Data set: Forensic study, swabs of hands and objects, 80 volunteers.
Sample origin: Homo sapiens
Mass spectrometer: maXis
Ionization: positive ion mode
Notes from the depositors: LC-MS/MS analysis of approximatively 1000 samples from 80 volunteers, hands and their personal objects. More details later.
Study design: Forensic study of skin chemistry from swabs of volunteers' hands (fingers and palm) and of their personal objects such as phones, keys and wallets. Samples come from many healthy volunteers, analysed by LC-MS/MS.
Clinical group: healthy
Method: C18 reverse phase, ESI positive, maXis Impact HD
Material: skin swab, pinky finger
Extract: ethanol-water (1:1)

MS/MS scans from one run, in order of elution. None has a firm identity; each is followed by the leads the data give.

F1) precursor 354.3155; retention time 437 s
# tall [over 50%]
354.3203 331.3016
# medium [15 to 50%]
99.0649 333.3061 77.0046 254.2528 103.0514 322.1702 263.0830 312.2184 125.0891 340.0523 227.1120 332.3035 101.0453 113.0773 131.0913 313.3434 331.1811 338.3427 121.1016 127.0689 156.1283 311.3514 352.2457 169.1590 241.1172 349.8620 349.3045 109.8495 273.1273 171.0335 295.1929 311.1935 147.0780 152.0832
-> Low-mass fragments fit 121.1016 C9H13+.

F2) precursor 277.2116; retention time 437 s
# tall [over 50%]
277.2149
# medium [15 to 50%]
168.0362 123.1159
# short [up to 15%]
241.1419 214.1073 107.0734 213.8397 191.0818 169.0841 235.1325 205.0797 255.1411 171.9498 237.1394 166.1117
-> Composition C16H30NaO2+; not identified further. This ion alone may not settle the call. Much of the strong signal is not assigned to this ion.

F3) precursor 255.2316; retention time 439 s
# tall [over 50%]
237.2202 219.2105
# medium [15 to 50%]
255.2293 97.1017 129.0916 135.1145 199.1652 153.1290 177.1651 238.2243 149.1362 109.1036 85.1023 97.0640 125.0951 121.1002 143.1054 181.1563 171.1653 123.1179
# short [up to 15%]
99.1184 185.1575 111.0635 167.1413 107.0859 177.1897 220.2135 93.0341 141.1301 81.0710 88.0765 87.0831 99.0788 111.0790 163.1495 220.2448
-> Composition C16H31O2+; not identified further.

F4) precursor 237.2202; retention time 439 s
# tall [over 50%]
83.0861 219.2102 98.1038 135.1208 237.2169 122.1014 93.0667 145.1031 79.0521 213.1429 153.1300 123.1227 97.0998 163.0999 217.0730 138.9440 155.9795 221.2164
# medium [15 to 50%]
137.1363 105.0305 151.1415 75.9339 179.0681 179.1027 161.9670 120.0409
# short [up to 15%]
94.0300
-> Mass differences fit H2O to 219.2102. Low-mass fragments fit 97.0998 C7H13+, 83.0861 C6H11+.

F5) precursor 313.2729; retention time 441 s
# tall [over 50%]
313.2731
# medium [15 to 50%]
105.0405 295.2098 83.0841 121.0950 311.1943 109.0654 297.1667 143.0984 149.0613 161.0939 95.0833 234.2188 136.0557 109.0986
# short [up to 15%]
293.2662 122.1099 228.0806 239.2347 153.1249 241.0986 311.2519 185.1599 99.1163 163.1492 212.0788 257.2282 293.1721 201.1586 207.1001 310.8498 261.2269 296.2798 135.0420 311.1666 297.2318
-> Best ion formula, uncertain: C19H37O3+. Much of the strong signal is not assigned to this ion.

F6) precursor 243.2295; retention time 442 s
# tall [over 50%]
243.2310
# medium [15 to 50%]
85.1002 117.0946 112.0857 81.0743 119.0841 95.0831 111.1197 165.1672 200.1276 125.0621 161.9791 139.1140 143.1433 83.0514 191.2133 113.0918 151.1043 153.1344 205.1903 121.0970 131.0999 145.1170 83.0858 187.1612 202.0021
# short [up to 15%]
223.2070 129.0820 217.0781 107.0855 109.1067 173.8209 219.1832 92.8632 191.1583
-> Best ion formula, uncertain: C15H31O2+. A better scan would help confirm this. Much of the strong signal is not assigned to this ion.

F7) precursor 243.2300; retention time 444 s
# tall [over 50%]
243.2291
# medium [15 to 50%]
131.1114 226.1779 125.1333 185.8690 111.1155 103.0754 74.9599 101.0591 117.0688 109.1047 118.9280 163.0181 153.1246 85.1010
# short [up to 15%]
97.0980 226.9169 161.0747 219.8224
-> Low-mass fragments fit 111.1155 C8H15+, 85.1010 C6H13+.

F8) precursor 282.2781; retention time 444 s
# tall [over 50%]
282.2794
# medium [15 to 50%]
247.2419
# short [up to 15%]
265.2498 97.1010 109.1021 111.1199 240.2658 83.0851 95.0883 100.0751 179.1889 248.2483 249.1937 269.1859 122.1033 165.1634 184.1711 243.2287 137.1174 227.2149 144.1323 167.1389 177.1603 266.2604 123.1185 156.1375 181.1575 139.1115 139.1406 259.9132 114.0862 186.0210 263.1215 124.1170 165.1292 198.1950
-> A weak lead: FA 18:1 amide, C18H35NO, [M+H]+.

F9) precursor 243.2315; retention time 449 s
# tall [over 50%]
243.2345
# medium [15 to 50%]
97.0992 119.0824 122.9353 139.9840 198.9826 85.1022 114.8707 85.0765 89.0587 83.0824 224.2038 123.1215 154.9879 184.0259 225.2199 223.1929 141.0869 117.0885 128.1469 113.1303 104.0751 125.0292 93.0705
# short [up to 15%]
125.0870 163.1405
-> Mass differences fit H2O to 225.2199. Low-mass fragments fit 89.0587 C4H9O2+.

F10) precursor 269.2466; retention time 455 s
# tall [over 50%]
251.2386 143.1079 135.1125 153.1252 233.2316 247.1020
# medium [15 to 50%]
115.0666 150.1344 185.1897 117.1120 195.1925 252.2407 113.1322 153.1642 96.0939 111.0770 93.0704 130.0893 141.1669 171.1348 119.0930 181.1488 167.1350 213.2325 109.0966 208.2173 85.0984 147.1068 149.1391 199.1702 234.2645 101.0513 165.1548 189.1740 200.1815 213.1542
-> Composition C17H33O2+; not identified further. Much of the strong signal is not assigned to this ion.

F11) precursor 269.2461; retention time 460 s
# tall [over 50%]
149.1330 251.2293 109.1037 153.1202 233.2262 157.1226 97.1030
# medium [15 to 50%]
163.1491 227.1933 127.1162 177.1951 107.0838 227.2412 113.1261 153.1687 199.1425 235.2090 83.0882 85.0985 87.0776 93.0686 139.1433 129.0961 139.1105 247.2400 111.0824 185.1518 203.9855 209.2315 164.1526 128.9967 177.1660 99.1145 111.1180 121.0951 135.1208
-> Best ion formula, uncertain: C17H33O2+. Much of the strong signal is not assigned to this ion.

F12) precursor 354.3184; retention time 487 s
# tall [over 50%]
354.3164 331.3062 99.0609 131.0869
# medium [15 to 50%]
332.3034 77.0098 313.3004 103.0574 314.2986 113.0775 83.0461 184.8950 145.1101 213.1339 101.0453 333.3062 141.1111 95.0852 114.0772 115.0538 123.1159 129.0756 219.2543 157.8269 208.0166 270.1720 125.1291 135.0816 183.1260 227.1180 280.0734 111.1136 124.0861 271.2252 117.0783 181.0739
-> Low-mass fragments fit 124.0861 C6H10N3+, 123.1159 C9H15+, 115.0538 C9H7+, 95.0852 C7H11+.

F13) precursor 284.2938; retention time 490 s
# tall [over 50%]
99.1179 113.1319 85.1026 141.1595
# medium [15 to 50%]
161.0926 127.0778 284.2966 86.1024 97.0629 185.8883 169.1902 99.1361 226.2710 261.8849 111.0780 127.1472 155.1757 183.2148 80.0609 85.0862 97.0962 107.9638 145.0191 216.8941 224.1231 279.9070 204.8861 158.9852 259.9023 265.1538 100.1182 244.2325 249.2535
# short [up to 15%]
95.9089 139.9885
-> Composition C18H38NO+; not identified further. Much of the strong signal is not assigned to this ion.

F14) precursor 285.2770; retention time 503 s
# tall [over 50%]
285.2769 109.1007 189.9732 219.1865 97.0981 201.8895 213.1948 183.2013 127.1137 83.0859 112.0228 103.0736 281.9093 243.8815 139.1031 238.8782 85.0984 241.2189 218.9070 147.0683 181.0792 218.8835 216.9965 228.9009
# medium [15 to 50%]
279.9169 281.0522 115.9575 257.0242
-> Peaks explained: 109.1007 C8H13+, 83.0859 C6H11+. Best ion formula, uncertain: C18H37O2+. Much of the strong signal is not assigned to this ion.

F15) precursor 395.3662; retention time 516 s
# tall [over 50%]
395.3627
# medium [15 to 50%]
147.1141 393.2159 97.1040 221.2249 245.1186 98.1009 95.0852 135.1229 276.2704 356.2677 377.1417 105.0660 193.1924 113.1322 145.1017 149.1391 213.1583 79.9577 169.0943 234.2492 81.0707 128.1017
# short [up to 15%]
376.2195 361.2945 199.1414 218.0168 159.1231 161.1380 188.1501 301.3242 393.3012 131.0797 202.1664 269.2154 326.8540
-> Best ion formula, uncertain: C29H47+. A better scan would help confirm this. Much of the strong signal is not assigned to this ion.

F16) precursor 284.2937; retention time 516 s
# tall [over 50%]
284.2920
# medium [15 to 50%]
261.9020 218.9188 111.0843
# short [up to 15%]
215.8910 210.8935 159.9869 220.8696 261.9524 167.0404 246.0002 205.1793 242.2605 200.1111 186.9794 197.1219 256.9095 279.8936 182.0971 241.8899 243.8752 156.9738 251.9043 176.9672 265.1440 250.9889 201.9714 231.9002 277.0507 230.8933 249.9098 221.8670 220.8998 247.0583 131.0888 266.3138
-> Best ion formula, uncertain: C18H38NO+. Much of the strong signal is not assigned to this ion.
